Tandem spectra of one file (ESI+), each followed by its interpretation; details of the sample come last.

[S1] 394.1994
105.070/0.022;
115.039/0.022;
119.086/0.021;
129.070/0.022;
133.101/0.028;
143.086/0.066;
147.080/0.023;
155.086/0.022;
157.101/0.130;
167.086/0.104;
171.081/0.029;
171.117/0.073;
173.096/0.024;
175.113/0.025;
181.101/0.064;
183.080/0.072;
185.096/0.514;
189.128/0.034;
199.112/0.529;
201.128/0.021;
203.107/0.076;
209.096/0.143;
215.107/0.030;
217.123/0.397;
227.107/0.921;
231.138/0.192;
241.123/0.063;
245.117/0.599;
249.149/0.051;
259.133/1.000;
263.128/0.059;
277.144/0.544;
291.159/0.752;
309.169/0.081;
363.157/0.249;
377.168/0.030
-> Probably not a sample metabolite as such: calcium adduct ion, CaC15H34N2O7+. Retention time: 599 s.

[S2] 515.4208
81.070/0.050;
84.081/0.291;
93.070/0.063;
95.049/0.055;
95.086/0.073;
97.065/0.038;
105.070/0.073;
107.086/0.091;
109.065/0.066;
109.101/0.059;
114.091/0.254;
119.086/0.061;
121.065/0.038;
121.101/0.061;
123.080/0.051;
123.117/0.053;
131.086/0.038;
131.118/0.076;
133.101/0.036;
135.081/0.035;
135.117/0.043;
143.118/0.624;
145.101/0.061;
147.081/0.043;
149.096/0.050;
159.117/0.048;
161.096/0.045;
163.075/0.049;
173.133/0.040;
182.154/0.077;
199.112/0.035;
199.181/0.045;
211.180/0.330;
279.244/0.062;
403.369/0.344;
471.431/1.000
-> Ion C32H55N2O3+, likely [M+H]+ of C32H54N2O3; structure open. Retention time: 597 s.
Fragment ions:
  471.431 C31H55N2O+ (loss of CO2)
  403.369 C26H47N2O+
  279.244 C17H31N2O+
  211.180 C12H23N2O+
  199.181 C11H23N2O+
  182.154 C11H20NO+
  173.133 C13H17+
  163.075 C10H11O2+
  161.096 C11H13O+
  159.117 C12H15+
  149.096 C10H13O+
  147.081 C10H11O+
  145.101 C11H13+
  143.118 C7H15N2O+
  135.117 C10H15+
  131.118 C6H15N2O+
  123.117 C9H15+
  123.080 C8H11O+
  121.101 C9H13+
  119.086 C9H11+
  114.091 C6H12NO+
  109.101 C8H13+
  109.065 C7H9O+
  107.086 C8H11+
  105.070 C8H9+
  95.086 C7H11+
  95.049 C6H7O+
  93.070 C7H9+
  84.081 C5H10N+
  81.070 C6H9+

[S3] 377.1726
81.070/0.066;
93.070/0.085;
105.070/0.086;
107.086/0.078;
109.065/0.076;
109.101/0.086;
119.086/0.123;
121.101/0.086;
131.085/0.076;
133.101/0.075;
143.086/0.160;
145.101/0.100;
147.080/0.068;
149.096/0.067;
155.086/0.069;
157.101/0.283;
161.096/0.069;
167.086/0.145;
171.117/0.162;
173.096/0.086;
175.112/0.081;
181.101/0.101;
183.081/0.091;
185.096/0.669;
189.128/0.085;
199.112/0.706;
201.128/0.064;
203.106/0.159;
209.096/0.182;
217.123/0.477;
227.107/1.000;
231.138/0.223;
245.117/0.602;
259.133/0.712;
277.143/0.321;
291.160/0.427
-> Low-mass fragments fit 171.117 C13H15+, 157.101 C12H13+, 155.086 C12H11+, 149.096 C10H13O+, 145.101 C11H13+, 143.086 C11H11+, 133.101 C10H13+, 131.085 C10H11+, 121.101 C9H13+, 119.086 C9H11+, 109.101 C8H13+, 109.065 C7H9O+, 107.086 C8H11+, 105.070 C8H9+, 93.070 C7H9+, 81.070 C6H9+. Tentative formulas, best first: C17H30O7P+, score 0.32. Retention time: 600 s.

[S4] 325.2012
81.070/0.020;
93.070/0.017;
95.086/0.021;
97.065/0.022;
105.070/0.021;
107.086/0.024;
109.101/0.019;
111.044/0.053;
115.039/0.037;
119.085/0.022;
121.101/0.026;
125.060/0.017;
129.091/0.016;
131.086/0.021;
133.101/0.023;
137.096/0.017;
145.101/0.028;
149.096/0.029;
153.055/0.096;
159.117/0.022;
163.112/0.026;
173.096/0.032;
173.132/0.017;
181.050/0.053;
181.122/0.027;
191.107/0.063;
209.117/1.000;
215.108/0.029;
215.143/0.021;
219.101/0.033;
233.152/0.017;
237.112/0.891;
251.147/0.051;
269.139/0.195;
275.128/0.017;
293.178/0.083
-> Ion C18H29O5+, likely [M+H]+ of C18H28O5; structure open. Retention time: 607 s.
Fragment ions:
  269.139 C14H21O5+ (loss of C4H8)
  237.112 C13H17O4+ (loss of C5H12O)
  209.117 C12H17O3+
  191.107 C12H15O2+
  181.050 C9H9O4+
  153.055 C8H9O3+
  111.044 C6H7O2+

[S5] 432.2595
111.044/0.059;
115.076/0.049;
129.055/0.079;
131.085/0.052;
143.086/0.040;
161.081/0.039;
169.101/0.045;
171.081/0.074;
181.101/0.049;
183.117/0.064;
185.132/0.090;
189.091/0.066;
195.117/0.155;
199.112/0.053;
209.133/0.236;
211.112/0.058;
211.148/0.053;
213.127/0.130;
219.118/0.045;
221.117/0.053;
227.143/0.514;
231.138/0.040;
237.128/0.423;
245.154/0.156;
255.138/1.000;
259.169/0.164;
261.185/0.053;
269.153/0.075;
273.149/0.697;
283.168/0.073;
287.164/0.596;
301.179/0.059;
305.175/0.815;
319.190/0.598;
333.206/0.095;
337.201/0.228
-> Ion C21H38NO8+, likely [M+NH4]+ of C21H34O8; structure open. Retention time: 594 s.
Fragment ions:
  337.201 C19H29O5+ (loss of C2H9NO3)
  333.206 C20H29O4+ (loss of CH9NO4)
  319.190 C19H27O4+
  305.175 C18H25O4+
  301.179 C19H25O3+
  287.164 C18H23O3+
  269.153 C18H21O2+
  237.128 C17H17O+
  231.138 C15H19O2+
  227.143 C16H19O+
  221.117 C13H17O3+
  219.118 C17H15+
  213.127 C15H17O+
  211.148 C16H19+
  211.112 C15H15O+
  209.133 C16H17+
  199.112 C14H15O+
  195.117 C15H15+
  189.091 C12H13O2+
  185.132 C14H17+
  183.117 C14H15+
  181.101 C14H13+
  171.081 C12H11O+
  169.101 C13H13+
  131.085 C10H11+
  129.055 C6H9O3+
  115.076 C6H11O2+
  111.044 C6H7O2+

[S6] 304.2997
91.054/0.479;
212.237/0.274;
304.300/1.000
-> [M]+ of C21H38N: Benzododecinium, CCCCCCCCCCCC[N+](C)(C)Cc1ccccc1, or an isomer much like it. Retention time: 609 s.
Fragment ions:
  304.300 C21H38N+ precursor
  212.237 C14H30N+ (loss of C7H8)
  91.054 C7H7+
Ranked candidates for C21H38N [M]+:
  0.97 Benzododecinium, CCCCCCCCCCCC[N+](C)(C)Cc1ccccc1
  0.03 none of these

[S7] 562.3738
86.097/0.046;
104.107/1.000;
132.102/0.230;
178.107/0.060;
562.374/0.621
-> [M+H]+ of C32H51NO7; a weak lead is LDGCC 22:6, CCC=CCC=CCC=CCC=CCC=CCC=CCCC(=O)OCC(O)COC(OCC[N+](C)(C)C)C(=O)[O-] or something close to it. Retention time: 606 s.
Fragment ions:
  562.374 C32H52NO7+ precursor
  178.107 C7H16NO4+
  132.102 C6H14NO2+
  104.107 C5H14NO+
  86.097 C5H12N+
Ranked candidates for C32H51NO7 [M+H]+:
  0.66 LDGCC 22:6, CCC=CCC=CCC=CCC=CCC=CCC=CCCC(=O)OCC(O)COC(OCC[N+](C)(C)C)C(=O)[O-]
  0.03 CCC=CCC=CCC=CCC=CCC=CCC=CCCC(=O)OC(CO)COC(OCC[N+](C)(C)C)C(=O)[O-] (in silico)
  0.31 none of these

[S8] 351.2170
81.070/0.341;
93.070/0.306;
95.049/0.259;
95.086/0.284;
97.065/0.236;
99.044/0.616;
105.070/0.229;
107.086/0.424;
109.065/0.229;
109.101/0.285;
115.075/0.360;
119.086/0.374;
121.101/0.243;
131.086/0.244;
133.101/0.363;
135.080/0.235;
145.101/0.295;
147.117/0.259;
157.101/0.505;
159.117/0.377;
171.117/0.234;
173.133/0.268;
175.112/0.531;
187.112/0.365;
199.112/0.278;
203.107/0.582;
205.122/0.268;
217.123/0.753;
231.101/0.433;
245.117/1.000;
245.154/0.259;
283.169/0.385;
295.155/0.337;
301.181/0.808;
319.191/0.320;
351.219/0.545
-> Ion formula C20H31O5+; adduct and structure open. Retention time: 607 s.
Fragment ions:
  351.219 C20H31O5+ precursor
  319.191 C19H27O4+ (loss of CH4O)
  301.181 C19H25O3+ (loss of CH6O2)
  295.155 C16H23O5+ (loss of C4H8)
  283.169 C19H23O2+ (loss of CH8O3)
  245.154 C16H21O2+
  217.123 C14H17O2+
  205.122 C13H17O2+
  203.107 C13H15O2+
  187.112 C13H15O+
  175.112 C12H15O+
  173.133 C13H17+
  171.117 C13H15+
  159.117 C12H15+
  157.101 C12H13+
  147.117 C11H15+
  145.101 C11H13+
  135.080 C9H11O+
  133.101 C10H13+
  131.086 C10H11+
  121.101 C9H13+
  119.086 C9H11+
  115.075 C6H11O2+
  109.101 C8H13+
  109.065 C7H9O+
  107.086 C8H11+
  105.070 C8H9+
  99.044 C5H7O2+
  97.065 C6H9O+
  95.086 C7H11+
  95.049 C6H7O+
  93.070 C7H9+
  81.070 C6H9+

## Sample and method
Source given for the study: environmental samples
Mass spectrometer: Q Exactive
Study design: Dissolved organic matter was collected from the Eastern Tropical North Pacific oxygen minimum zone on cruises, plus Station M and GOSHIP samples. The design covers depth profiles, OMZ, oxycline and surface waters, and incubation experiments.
Extract: solid phase extraction (PPL), methanol
Method: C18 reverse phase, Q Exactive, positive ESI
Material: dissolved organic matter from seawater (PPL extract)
Project: Lab ETNP 2017 and 2018
